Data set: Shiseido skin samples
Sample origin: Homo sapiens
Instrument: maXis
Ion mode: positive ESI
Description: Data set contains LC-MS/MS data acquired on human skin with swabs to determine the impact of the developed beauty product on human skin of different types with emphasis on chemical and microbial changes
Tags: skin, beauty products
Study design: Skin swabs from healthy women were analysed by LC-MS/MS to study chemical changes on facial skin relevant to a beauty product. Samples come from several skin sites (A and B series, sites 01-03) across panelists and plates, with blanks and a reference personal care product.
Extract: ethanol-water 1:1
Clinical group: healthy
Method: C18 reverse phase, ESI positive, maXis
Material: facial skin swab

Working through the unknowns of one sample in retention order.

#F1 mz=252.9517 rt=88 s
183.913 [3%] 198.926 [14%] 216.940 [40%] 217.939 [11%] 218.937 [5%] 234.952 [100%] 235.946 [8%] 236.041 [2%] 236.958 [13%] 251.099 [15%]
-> Likely inorganic or metal-containing ion.

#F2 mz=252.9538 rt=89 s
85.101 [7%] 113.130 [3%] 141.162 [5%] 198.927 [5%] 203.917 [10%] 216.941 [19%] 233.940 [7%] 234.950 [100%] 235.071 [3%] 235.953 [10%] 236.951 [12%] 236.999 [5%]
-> Likely inorganic or metal-containing ion.

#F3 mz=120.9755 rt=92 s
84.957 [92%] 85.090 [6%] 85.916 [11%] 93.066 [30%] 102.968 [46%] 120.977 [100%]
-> Likely inorganic or metal-containing ion. A better scan would help confirm this.

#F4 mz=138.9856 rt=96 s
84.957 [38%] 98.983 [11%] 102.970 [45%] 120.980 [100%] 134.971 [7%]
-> Likely inorganic or metal-containing ion. A better scan would help confirm this.

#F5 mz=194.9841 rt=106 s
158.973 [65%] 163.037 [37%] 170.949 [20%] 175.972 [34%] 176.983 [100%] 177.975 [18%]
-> Likely inorganic or metal-containing ion.

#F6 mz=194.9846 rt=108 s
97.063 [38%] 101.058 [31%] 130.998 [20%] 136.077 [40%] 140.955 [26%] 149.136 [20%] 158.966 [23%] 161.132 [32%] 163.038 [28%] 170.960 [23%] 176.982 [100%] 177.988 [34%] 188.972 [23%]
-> Likely inorganic or metal-containing ion. A better scan would help confirm this.

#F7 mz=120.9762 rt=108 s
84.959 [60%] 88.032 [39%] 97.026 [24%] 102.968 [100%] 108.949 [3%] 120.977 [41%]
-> Likely inorganic or metal-containing ion.

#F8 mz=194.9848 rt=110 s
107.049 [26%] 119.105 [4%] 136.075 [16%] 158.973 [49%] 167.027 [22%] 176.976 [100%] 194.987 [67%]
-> Likely inorganic or metal-containing ion. A better scan would help confirm this.
